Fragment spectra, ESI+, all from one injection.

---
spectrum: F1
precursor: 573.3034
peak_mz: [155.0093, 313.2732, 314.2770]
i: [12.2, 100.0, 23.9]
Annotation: Likely the lipid LPI 16:0 (C25H49O12P, [M+H]+). Elutes at 6.8 min.
Peak assignments: 155.0093 C3H8O5P+; 313.2732 C19H37O3+

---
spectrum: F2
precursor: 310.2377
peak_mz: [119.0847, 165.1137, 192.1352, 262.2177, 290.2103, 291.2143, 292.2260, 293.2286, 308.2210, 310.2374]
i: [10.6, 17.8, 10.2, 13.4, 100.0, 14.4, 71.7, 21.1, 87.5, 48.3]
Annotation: Ion C18H32NO3+, likely [M+H]+ of C18H31NO3; structure open. Elutes at 4.7 min.

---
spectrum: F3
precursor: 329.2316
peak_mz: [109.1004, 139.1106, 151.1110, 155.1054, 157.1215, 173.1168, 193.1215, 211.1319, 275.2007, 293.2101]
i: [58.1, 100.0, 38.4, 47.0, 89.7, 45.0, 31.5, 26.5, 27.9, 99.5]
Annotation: Ion C18H33O5+, likely [M+H]+ of C18H32O5; structure open. Elutes at 5.5 min.
Peak assignments: 109.1004 C8H13+; 139.1106 C9H15O+; 151.1110 C10H15O+; 155.1054 C9H15O2+; 157.1215 C9H17O2+; 173.1168 C9H17O3+; 211.1319 C12H19O3+; 275.2007 C18H27O2+ (3 H2O lost); 293.2101 C18H29O3+ (2 H2O lost)

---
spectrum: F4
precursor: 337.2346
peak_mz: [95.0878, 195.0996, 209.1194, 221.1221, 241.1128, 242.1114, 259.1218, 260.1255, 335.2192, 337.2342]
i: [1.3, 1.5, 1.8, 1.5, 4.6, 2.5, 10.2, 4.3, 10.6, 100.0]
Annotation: Composition C18H34NaO4+; not identified further. This ion alone may not settle the call. Elutes at 6.3 min.

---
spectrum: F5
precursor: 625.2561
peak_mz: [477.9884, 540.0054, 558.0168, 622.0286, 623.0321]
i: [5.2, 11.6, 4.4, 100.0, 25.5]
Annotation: Ion formula probably C36H37N2O8+. Much of the strong signal is not assigned to this ion. Elutes at 4.9 min.

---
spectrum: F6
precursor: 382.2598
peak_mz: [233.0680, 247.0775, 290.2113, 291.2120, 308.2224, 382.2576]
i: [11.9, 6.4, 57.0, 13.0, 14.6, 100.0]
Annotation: Ion C21H36NO5+, likely [M+H]+ of C21H35NO5; structure open. This scan alone may not settle the call. Elutes at 4.6 min.
Peak assignments: 290.2113 C18H28NO2+ (C3H8O3 lost); 308.2224 C18H30NO3+ (C3H6O2 lost); 382.2576 precursor

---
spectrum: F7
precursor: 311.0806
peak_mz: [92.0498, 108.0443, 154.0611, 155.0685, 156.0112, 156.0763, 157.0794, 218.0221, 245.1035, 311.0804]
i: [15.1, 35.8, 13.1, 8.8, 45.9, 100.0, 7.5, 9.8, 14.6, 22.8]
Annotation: Likely Sulfadimethoxine, COc1cc(NS(=O)(=O)c2ccc(N)cc2)nc(OC)n1 (C12H14N4O4S, [M+H]+). Likely class: Benzene and substituted derivatives. Elutes at 4.4 min.
Peak assignments: 92.0498 C6H6N+ (piece *c1ccc(N)cc1); 108.0443 C6H6NO+; 154.0611 C6H8N3O2+ (piece *Nc1cc(OC)nc(OC)n1); 156.0112 C6H6NO2S+ (piece *S(=O)(=O)c1ccc(N)cc1); 156.0763 C6H10N3O2+ (piece *Nc1cc(OC)nc(OC)n1); 218.0221 C6H8N3O4S+ (piece *S(=O)(=O)Nc1cc(OC)nc(OC)n1); 245.1035 C12H13N4O2+ (H2O2S lost); 311.0804 precursor
Candidates for C12H14N4O4S [M+H]+, with the chance of each: Sulfadimethoxine, COc1cc(NS(=O)(=O)c2ccc(N)cc2)nc(OC)n1 0.79; sulphamoprine, COc1cc(OC)nc(NS(=O)(=O)c2ccc(N)cc2)n1 0.09; Sulfadoxine, COc1ncnc(NS(=O)(=O)c2ccc(N)cc2)c1OC 0.05; other 0.07

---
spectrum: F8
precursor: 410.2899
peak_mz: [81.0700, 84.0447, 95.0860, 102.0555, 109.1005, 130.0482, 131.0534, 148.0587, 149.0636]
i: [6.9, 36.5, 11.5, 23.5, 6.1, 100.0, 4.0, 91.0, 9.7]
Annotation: By mass alone: 109.1005 C8H13+, 102.0555 C4H8NO2+, 95.0860 C7H11+, 84.0447 C4H6NO+, 81.0700 C6H9+. Often a marker: 84.0447 (glutamate or glutamine fragment); isomers are possible. Elutes at 7.5 min.

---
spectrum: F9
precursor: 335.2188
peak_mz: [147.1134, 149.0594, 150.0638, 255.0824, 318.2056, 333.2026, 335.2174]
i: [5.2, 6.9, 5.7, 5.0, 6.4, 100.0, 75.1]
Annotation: Composition C18H32NaO4+; not identified further. Elutes at 6.5 min.

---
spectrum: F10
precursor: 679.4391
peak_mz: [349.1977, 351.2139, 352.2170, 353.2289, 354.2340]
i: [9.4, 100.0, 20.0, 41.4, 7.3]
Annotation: Ion formula probably C36H64NaO10+. Elutes at 5.5 min.
Peak assignments: 349.1977 C18H30NaO5+; 353.2289 C18H34NaO5+

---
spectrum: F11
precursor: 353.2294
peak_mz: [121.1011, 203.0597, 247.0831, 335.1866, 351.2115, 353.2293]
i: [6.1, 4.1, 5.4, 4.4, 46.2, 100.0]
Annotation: Ion formula probably C18H34NaO5+. Elutes at 5.7 min.

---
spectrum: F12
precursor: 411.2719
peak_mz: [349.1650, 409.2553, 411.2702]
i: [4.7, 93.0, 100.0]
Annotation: Formula candidates: C23H39O6+ (52% of fragment height). Elutes at 6.0 min.

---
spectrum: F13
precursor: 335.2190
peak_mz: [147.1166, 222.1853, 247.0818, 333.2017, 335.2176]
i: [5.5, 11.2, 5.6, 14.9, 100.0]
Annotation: Ion C18H32NaO4+, likely [M+Na]+ of C18H32O4; structure open. Elutes at 6.1 min.

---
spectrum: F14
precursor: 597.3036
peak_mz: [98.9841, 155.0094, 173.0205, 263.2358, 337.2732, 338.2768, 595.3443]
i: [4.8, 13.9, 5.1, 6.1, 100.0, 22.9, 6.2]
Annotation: Tentatively the lipid LPI 18:2 (C27H49O12P, [M+H]+). Elutes at 6.6 min.
Peak assignments: 98.9841 H4O4P+; 155.0094 C3H8O5P+; 173.0205 C3H10O6P+; 263.2358 C18H31O+; 337.2732 C21H37O3+

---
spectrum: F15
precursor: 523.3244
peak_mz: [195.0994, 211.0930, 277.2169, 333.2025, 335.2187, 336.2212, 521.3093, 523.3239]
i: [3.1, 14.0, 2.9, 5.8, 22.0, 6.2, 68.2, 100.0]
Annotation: Ion C27H48NaO8+, likely [M+Na]+ of C27H48O8; structure open. Elutes at 6.6 min.

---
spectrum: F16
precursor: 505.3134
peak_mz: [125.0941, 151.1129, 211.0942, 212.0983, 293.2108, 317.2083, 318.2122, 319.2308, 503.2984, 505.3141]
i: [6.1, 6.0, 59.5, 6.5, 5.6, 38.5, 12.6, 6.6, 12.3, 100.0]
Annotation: Ion formula probably C27H46NaO7+. Elutes at 7.5 min.
Peak assignments: 125.0941 C6H14NaO+; 211.0942 C9H16NaO4+; 293.2108 C18H29O3+; 317.2083 C18H30NaO3+; 505.3141 precursor

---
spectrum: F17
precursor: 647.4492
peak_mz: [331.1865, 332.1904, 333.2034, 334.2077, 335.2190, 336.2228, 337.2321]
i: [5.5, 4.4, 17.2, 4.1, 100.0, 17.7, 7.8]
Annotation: Ion formula probably C36H64NaO8+. Elutes at 6.5 min.
Peak assignments: 331.1865 C18H28NaO4+

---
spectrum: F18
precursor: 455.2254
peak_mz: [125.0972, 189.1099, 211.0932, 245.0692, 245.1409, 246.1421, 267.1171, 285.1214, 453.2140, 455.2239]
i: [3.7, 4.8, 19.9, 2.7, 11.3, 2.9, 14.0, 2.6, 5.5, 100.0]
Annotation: Composition C21H36NaO9+; not identified further. This scan alone may not settle the call. Elutes at 5.3 min.

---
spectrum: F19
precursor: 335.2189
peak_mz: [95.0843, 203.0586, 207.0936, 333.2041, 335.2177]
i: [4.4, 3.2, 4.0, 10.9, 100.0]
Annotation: Ion C18H32NaO4+, likely [M+Na]+ of C18H32O4; structure open. Elutes at 6.2 min.

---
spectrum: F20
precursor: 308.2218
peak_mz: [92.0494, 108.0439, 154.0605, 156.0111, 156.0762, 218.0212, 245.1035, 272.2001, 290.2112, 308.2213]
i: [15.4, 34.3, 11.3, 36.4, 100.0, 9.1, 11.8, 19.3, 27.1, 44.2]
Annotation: Ion C18H30NO3+, likely [M+H]+ of C18H29NO3; structure open. Much of the strong signal is not assigned to this ion. Elutes at 4.4 min.

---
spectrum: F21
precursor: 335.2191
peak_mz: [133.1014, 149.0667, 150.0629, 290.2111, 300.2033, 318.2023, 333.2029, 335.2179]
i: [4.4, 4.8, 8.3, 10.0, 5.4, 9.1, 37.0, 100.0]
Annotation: Ion C18H32NaO4+, likely [M+Na]+ of C18H32O4; structure open. Elutes at 6.5 min.

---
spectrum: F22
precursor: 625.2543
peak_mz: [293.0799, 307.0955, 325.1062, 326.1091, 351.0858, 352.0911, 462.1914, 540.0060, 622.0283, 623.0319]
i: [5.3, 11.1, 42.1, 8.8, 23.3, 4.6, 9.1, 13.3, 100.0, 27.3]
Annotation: Composition C36H37N2O8+; not identified further. Much of the strong signal is not assigned to this ion. Elutes at 5.3 min.

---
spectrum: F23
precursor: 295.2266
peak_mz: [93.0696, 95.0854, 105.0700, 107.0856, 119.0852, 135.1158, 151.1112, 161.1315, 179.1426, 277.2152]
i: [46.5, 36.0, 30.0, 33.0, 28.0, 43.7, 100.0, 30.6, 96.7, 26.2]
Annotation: Ion C18H31O3+, likely [M+H]+ of C18H30O3; structure open. Elutes at 7.2 min.
Peak assignments: 93.0696 C7H9+; 95.0854 C7H11+; 105.0700 C8H9+; 107.0856 C8H11+; 119.0852 C9H11+; 135.1158 C10H15+; 151.1112 C10H15O+; 161.1315 C12H17+; 179.1426 C12H19O+; 277.2152 C18H29O2+ (H2O lost)

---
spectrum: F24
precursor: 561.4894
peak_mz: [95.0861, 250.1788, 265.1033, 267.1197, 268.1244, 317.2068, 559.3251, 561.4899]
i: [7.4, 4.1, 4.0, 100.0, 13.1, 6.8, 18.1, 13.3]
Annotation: Composition C36H65O4+; not identified further. This scan alone may not settle the call. Much of the strong signal is not assigned to this ion. Elutes at 7.5 min.

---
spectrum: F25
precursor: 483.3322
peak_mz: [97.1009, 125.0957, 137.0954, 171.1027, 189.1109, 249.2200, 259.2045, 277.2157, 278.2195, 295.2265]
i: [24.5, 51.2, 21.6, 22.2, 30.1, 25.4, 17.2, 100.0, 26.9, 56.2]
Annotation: Ion formula probably C27H47O7+. This spectrum alone may not be enough to confirm it. Elutes at 6.2 min.
Peak assignments: 97.1009 C7H13+; 125.0957 C8H13O+; 137.0954 C9H13O+; 189.1109 C9H17O4+; 249.2200 C17H29O+; 259.2045 C18H27O+; 277.2157 C18H29O2+; 295.2265 C18H31O3+

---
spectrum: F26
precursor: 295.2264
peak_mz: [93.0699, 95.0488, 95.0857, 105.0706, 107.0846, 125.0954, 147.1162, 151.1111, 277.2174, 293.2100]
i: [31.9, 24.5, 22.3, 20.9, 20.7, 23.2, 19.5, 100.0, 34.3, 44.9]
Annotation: Ion C18H31O3+, likely [M+H]+ of C18H30O3; structure open. Likely class: Fatty Acyls. Elutes at 6.3 min.
Peak assignments: 93.0699 C7H9+; 95.0488 C6H7O+; 95.0857 C7H11+; 105.0706 C8H9+; 107.0846 C8H11+; 125.0954 C8H13O+; 147.1162 C11H15+; 151.1111 C10H15O+

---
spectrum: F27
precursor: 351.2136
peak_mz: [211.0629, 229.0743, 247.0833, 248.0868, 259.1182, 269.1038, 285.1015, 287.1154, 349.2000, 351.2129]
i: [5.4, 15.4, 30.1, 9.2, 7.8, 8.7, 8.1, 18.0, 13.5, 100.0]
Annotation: Composition C18H32NaO5+; not identified further. This ion alone may not settle the call. Elutes at 5.5 min.

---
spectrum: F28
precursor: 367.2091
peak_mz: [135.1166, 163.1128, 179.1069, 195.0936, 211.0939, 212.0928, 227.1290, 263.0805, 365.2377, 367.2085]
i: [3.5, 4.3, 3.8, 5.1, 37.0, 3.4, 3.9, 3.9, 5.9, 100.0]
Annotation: Ion formula probably C18H32NaO6+. This scan alone may not settle the call. Elutes at 6.3 min.
Peak assignments: 135.1166 C10H15+; 179.1069 C11H15O2+; 211.0939 C9H16NaO4+; 367.2085 precursor

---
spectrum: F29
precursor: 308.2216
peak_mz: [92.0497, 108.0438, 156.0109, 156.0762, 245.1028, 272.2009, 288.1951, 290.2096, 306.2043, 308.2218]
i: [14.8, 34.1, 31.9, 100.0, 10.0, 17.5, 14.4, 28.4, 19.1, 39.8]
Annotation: Ion C18H30NO3+, likely [M+H]+ of C18H29NO3; structure open. Elutes at 4.4 min.

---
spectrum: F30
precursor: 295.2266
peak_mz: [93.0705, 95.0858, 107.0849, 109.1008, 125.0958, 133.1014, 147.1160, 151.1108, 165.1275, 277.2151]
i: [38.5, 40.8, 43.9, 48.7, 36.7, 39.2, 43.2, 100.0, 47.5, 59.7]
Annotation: Tentatively the lipid FA 18:3;O (C18H30O3, [M+H]+). Elutes at 5.2 min.
Peak assignments: 93.0705 C7H9+; 95.0858 C7H11+; 107.0849 C8H11+; 109.1008 C8H13+; 125.0958 C8H13O+; 133.1014 C10H13+; 147.1160 C11H15+; 151.1108 C10H15O+; 165.1275 C11H17O+; 277.2151 C18H29O2+ (H2O lost)

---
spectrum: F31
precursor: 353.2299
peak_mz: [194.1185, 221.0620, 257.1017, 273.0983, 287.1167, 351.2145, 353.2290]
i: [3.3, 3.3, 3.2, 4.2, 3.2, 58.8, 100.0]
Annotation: Ion formula probably C18H34NaO5+. Elutes at 5.4 min.

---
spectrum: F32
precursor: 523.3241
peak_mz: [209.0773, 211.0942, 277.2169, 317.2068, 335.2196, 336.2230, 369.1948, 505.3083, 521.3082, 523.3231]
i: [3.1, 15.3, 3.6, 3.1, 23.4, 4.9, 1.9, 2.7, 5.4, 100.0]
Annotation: Ion C27H48NaO8+, likely [M+Na]+ of C27H48O8; structure open. Elutes at 6.2 min.
Peak assignments: 209.0773 C9H14NaO4+; 211.0942 C9H16NaO4+; 277.2169 C18H29O2+; 317.2068 C18H30NaO3+; 523.3231 precursor

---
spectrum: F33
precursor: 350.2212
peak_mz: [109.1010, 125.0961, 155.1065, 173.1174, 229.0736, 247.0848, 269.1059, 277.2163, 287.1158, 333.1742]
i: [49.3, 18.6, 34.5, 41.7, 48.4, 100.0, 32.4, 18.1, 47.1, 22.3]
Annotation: By mass alone: 173.1174 C9H17O3+, 155.1065 C9H15O2+, 125.0961 C8H13O+, 109.1010 C8H13+. Elutes at 5.2 min.

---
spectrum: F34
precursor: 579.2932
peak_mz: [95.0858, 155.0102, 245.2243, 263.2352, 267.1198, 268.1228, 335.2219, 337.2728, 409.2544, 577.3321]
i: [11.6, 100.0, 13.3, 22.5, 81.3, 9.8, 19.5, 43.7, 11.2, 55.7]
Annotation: Ion formula probably C27H48O11P+. This scan alone may not settle the call. Elutes at 6.6 min.
Peak assignments: 95.0858 C7H11+; 155.0102 C3H8O5P+; 263.2352 C18H31O+; 335.2219 C20H31O4+; 337.2728 C21H37O3+

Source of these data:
Source given for the study: food metagenome
Instrument: maXis
Preparation in this study: Global FoodOmics ethanol extraction; C18 reversed-phase UHPLC; Bruker maXis Impact QTOF, positive polarity data-dependent LC-MS/MS.
Extract: ethanol
Method: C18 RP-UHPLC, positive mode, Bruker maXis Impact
Food type: Poppy_seeds
Material: poppy seeds
Setting: food
Project: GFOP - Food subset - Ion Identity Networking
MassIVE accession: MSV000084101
